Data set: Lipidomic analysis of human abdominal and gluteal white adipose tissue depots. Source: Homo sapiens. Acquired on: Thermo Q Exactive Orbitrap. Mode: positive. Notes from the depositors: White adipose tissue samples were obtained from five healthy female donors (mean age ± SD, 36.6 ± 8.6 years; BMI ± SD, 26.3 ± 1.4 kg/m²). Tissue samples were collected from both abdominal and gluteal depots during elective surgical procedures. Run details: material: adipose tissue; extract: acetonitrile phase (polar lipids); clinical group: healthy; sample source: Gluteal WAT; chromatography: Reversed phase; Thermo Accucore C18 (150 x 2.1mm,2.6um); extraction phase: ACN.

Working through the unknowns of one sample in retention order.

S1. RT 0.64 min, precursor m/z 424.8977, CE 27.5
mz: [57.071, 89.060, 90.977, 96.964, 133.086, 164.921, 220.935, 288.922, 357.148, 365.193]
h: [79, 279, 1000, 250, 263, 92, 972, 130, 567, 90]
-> Small ions: 133.086 C6H13O3+, 89.060 C4H9O2+. Possible markers: 133.086 (polyethylene glycol unit), 89.060 (polyethylene glycol unit). No formula scored well. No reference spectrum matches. The spectrum may be mixed.

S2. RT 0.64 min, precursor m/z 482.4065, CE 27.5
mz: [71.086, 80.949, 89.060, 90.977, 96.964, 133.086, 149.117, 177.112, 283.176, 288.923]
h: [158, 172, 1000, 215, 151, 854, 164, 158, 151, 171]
label: ["C5H11+", null, null, null, null, null, "C7H17O3+", null, "C12H27O7+ (loss of C13H29N)", null]
-> C25H56NO7+; most likely C25H52O7 as [M+NH4]+. No structure assigned. This scan alone may not settle the call. Confidence 0.84.
Possible structures for C25H52O7 [M+NH4]+ (probability): CCCCCCCCCCCCCOCCOCCOCCOCCOCCOCCO, p=0.22 | CCCCCCCCCCCC(C)OCCOCCOCCOCCOCCOCCO (in silico), p=0.06 | none of these, p=0.72

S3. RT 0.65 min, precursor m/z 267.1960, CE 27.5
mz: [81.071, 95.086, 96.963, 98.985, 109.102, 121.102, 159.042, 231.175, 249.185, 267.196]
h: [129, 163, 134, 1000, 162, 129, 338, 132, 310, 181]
label: ["C6H9+ (loss of C10H18O3)", "C7H11+ (loss of C9H16O3)", null, null, "C8H13+ (loss of C8H14O3)", "C9H13+ (loss of C7H14O3)", null, "C16H23O+ (loss of 2 H2O)", "C16H25O2+ (loss of H2O)", "precursor"]
-> Ion formula C16H27O3+; adduct and structure open. Confidence 0.96.

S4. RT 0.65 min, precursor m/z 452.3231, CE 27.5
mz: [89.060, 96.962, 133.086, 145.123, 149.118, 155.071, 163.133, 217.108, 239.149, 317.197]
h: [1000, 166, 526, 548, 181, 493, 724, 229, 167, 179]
label: ["C4H9O2+", null, "C6H13O3+", "C8H17O2+", "C7H17O3+", "C8H11O3+", "C8H19O3+", "C10H17O5+", "C10H23O6+", null]
-> Tentatively Bis[2-(2-butoxyethoxy)ethyl] hexandioate, CCCCOCCOCCOC(=O)CCCCC(=O)OCCOCCOCCCC (C22H42O8, [M+NH4]+). Confidence 0.70.
Possible structures for C22H42O8 [M+NH4]+ (probability): Bis[2-(2-butoxyethoxy)ethyl] hexandioate, CCCCOCCOCCOC(=O)CCCCC(=O)OCCOCCOCCCC, p=0.70 | none of these, p=0.30

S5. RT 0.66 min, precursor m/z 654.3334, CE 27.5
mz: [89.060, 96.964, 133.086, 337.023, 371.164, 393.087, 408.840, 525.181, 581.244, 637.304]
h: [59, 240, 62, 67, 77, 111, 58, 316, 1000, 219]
label: [null, null, null, null, null, "C15H23O8P2+", null, "C25H35O8P2+ (loss of C8H19N)", "C29H43O8P2+ (loss of C4H11N)", null]
-> Ion formula probably C33H54NO8P2+. This spectrum alone may not be enough to confirm it. Confidence 0.67.
Possible structures for C33H50O8P2 [M+NH4]+ (probability): CC(C)(C)c1ccc(OP2(=O)OCC3(CO2)COP(=O)(Oc2ccc(C(C)(C)C)cc2C(C)(C)C)OC3)c(C(C)(C)C)c1, p=0.34 | none of these, p=0.66

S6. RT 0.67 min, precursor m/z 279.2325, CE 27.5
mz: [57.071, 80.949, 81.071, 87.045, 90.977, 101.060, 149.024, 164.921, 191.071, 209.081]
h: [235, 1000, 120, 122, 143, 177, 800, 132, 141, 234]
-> Ion formula probably C18H31O2+. This scan alone may not settle the call. Some main peaks are unassigned, so the spectrum may be mixed. The spectrum may be mixed.

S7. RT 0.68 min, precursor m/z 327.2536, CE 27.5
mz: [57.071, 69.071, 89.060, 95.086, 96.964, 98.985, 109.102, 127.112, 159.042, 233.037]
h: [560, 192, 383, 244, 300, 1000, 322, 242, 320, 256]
label: ["C4H9+", "C5H9+", null, "C7H11+", null, null, "C8H13+", "C8H15O+", null, null]
-> Ion formula probably C19H35O4+. Possibly formed in the source. Confidence 0.76. The spectrum may be mixed.

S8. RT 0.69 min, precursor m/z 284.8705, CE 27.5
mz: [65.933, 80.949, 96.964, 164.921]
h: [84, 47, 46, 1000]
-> Reads as inorganic or metal-containing ion. Confidence 0.80. The spectrum may be mixed.

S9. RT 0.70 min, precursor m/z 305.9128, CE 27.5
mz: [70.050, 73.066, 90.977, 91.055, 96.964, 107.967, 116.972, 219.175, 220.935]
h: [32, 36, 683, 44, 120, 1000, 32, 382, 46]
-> Reads as inorganic or metal-containing ion. Confidence 0.80.

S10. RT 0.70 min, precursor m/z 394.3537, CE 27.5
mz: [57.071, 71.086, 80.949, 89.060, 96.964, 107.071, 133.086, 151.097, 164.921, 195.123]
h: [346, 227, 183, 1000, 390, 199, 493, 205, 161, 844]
label: ["C4H9+", "C5H11+", null, null, null, "C4H11O3+", null, "C6H15O4+", null, "C8H19O5+ (loss of C13H29N)"]
-> Ion formula probably C21H48NO5+. Confidence 0.51.
Possible structures for C21H44O5 [M+NH4]+ (probability): 2-[2-[2-(2-tridecoxyethoxy)ethoxy]ethoxy]ethanol, CCCCCCCCCCCCCOCCOCCOCCOCCO, p=0.34 | none of these, p=0.66

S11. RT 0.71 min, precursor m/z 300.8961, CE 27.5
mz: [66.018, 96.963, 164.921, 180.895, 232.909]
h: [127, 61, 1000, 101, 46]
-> Reads as inorganic or metal-containing ion. Confidence 0.80. The spectrum may be mixed.

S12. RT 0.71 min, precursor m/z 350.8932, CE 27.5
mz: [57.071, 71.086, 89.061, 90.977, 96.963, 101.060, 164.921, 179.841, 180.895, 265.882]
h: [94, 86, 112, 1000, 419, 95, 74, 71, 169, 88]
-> Reads as inorganic or metal-containing ion. Confidence 0.80.

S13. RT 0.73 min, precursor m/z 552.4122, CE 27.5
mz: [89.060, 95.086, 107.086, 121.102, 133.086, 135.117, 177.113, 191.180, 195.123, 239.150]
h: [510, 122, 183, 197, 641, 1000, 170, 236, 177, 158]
label: ["C4H9O2+", "C7H11+", "C8H11+", "C9H13+", "C6H13O3+", "C10H15+", "C8H17O4+", "C14H23+", "C8H19O5+", "C10H23O6+"]
-> Ion formula probably C28H58NO9+. Confidence 0.64.

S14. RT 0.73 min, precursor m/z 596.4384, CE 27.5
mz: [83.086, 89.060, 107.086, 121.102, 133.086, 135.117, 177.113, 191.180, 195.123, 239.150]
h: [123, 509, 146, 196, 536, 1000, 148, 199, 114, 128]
label: ["C6H11+", "C4H9O2+", "C8H11+", "C9H13+", "C6H13O3+", "C10H15+", "C8H17O4+", "C14H23+", "C8H19O5+", "C10H23O6+"]
-> Ion formula probably C30H62NO10+. Confidence 0.52.

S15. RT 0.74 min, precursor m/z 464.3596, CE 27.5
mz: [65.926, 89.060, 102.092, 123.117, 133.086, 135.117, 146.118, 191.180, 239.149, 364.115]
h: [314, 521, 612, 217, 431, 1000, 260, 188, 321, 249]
label: [null, null, null, "C9H15+", null, "C10H15+", null, "C14H23+", "C10H23O6+", null]
-> Ion formula probably C24H50NO7+. This spectrum alone may not be enough to confirm it. Confidence 0.81.

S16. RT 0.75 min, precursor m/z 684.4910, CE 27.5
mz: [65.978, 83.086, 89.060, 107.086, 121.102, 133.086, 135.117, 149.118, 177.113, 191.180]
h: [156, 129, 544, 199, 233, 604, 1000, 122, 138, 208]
label: [null, "C6H11+", "C4H9O2+", "C8H11+", "C9H13+", "C6H13O3+", "C10H15+", "C7H17O3+", "C8H17O4+", "C14H23+"]
-> Ion formula probably C34H70NO12+. Confidence 0.70.
Possible structures for C34H66O12 [M+NH4]+ (probability): CC(C)CC(C)(C#CC(C)(CC(C)C)OCCOCCOCCOCCOCCO)OCCOCCOCCOCCOCCO, p=0.35 | none of these, p=0.65

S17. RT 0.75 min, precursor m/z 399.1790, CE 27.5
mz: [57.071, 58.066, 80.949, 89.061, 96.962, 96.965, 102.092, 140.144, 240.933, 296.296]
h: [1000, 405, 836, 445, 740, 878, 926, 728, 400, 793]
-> Ion formula C18H32KO7+; adduct and structure open. This ion alone may not settle the call.

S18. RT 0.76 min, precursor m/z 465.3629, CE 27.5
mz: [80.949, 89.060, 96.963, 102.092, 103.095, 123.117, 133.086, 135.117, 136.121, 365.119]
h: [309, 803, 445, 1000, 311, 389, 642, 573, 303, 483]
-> Small ions: 135.117 C10H15+, 133.086 C6H13O3+, 123.117 C9H15+, 102.092 C5H12NO+, 89.060 C4H9O2+. Possible markers: 133.086 (polyethylene glycol unit), 89.060 (polyethylene glycol unit). No formula scored well. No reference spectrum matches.

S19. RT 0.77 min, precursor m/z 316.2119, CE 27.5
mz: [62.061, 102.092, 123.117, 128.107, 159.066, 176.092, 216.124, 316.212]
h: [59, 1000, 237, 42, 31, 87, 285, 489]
label: ["C2H8NO+", "C5H12NO+", "C9H15+ (loss of C7H15NO5)", "C7H14NO+ (loss of C9H16O4)", null, "C7H14NO4+ (loss of C9H16O)", "C10H18NO4+ (loss of C6H12O)", "precursor"]
-> Tentatively COC(=O)CCC(=O)OCCN1C(C)(C)CC(O)CC1(C)C (C16H29NO5, [M+H]+). Class: Fatty Acyls. Confidence 0.61.
Possible structures for C16H29NO5 [M+H]+ (probability): COC(=O)CCC(=O)OCCN1C(C)(C)CC(O)CC1(C)C, p=0.61 | C=C(CC(=O)OC)OOCCN1C(C)(C)CC(O)CC1(C)C, p=0.07 | COC(=O)CCC(=O)OCCN1C(C)(C)CCC(O)C1(C)C, p=0.05 | none of these, p=0.27

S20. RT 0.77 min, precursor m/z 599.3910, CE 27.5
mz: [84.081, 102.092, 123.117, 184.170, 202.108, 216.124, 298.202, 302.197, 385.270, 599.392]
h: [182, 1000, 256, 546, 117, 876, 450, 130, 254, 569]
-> Candidate ion formulas, none certain: C31H55N2O9+, score 0.75. If C31H55N2O9+: assigned ions: 385.270 C20H37N2O5+, 302.197 C15H28NO5+, 298.202 C16H28NO4+, 216.124 C10H18NO4+, 202.108 C9H16NO4+, 184.170 C11H22NO+, 123.117 C9H15+, 102.092 C5H12NO+, 84.081 C5H10N+. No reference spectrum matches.

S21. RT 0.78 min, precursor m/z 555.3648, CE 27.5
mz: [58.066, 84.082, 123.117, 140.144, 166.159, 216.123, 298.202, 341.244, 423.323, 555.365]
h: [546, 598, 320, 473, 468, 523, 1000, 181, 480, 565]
label: ["C3H8N+", "C5H10N+", "C9H15+", "C9H18N+", "C11H20N+", "C10H18NO4+", "C16H28NO4+", "C18H33N2O4+", "C24H43N2O4+ (loss of C5H8O4)", "precursor"]
-> C29H51N2O8+; most likely C29H50N2O8 as [M+H]+. No structure assigned. Confidence 0.90.

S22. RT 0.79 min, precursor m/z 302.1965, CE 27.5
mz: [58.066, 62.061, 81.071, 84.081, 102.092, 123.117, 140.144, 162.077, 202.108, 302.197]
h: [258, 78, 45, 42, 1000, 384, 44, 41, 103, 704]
label: ["C3H8N+", "C2H8NO+", "C6H9+", "C5H10N+", "C5H12NO+", "C9H15+ (loss of C6H13NO5)", "C9H18N+ (loss of C6H10O5)", "C6H12NO4+ (loss of C9H16O)", "C9H16NO4+ (loss of C6H12O)", "precursor"]
-> Tentatively CC1(C)CC(OC(=O)CCC(=O)O)CC(C)(C)N1CCO or a related isomer (C15H27NO5, [M+H]+). Confidence 0.50.
Possible structures for C15H27NO5 [M+H]+ (probability): CC1(C)CC(O)CC(C)(C)N1CCOC(=O)CCC(=O)O, p=0.30 | CC1(C)CC(OC(=O)CCC(=O)O)CC(C)(C)N1CCO, p=0.30 | none of these, p=0.40

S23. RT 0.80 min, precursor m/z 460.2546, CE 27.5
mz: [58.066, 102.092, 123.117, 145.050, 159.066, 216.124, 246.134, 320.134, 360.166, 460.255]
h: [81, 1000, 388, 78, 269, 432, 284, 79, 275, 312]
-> Candidate ion formulas, none certain: C22H38NO9+, score 0.86. If C22H38NO9+: assigned ions: 360.166 C16H26NO8+, 320.134 C13H22NO8+, 246.134 C11H20NO5+, 216.124 C10H18NO4+, 159.066 C7H11O4+, 145.050 C6H9O4+, 123.117 C9H15+. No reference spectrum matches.

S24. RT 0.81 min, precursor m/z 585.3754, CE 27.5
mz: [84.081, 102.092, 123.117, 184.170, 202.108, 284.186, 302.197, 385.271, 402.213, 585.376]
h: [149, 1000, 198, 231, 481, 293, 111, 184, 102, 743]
label: ["C5H10N+", "C5H12NO+", "C9H15+", "C11H22NO+", "C9H16NO4+", "C15H26NO4+", "C15H28NO5+", "C20H37N2O5+", "C19H32NO8+ (loss of C11H21NO)", "precursor"]
-> Ion formula probably C30H53N2O9+. Confidence 0.69.
Possible structures for C30H52N2O9 [M+H]+ (probability): CC1(C)CC(OC(=O)CCC(=O)OC2CC(C)(C)N(CCOC(=O)CCC(=O)O)C(C)(C)C2)CC(C)(C)N1CCO (in silico), p=0.10 | none of these, p=0.90

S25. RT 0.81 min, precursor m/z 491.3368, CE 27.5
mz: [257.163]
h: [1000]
label: ["C14H22N2NaO+"]
-> Ion formula probably C28H44N4NaO2+. Confidence 0.83.

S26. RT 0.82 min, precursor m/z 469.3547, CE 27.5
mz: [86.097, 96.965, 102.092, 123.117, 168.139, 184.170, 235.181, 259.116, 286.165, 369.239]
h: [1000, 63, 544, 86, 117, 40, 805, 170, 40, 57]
label: ["C5H12N+", null, "C5H12NO+", "C9H15+", "C10H18NO+", null, "C14H23N2O+", null, null, null]
-> Ion formula probably C28H45N4O2+. Confidence 0.87.

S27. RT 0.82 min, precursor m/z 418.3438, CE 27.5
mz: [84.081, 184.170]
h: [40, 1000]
label: ["C5H10N+", "C11H22NO+"]
-> Ion formula probably C25H44N3O2+. Confidence 0.64.

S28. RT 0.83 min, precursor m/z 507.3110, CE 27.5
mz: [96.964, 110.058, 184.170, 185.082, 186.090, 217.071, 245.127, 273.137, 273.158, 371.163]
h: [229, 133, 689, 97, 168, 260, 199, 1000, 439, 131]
label: [null, "C4H6N4+•", "C11H22NO+", null, "C7H17KNO2+", null, null, "C14H22KN2O+", null, null]
-> Ion formula probably C28H44KN4O2+. This ion alone may not settle the call. Confidence 0.85.

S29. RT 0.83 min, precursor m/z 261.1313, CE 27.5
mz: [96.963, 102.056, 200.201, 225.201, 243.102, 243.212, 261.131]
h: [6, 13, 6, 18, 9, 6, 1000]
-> Ion formula probably C10H22NaO6+. This scan alone may not settle the call.

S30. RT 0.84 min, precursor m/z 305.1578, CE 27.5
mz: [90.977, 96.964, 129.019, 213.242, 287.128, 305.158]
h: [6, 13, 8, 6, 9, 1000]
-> Ion formula C12H26NaO7+; adduct and structure open. This ion alone may not settle the call.

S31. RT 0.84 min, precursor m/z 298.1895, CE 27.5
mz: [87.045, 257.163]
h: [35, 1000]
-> Candidate ion formulas, none certain: C16H25N3NaO+, score 0.08. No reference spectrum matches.

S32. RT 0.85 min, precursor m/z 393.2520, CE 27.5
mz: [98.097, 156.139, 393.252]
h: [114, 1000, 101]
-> Small ions: 156.139 C9H18NO+, 98.097 C6H12N+. Candidate ion formulas, none certain: C18H38N2O5P+, score 0.17. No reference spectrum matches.

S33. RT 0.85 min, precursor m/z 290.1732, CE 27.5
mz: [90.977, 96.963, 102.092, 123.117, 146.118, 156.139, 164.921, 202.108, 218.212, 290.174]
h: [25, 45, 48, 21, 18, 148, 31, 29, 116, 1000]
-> Ion formula C15H25NNaO3+; adduct and structure open. This ion alone may not settle the call.

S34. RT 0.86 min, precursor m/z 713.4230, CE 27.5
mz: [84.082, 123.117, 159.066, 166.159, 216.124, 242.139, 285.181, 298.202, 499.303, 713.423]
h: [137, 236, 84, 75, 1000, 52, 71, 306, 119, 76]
label: ["C5H10N+", "C9H15+", "C7H11O4+", "C11H20N+", "C10H18NO4+", "C12H20NO4+", "C14H25N2O4+", "C16H28NO4+", "C25H43N2O8+", "precursor"]
-> Ion formula probably C36H61N2O12+. Confidence 0.67.
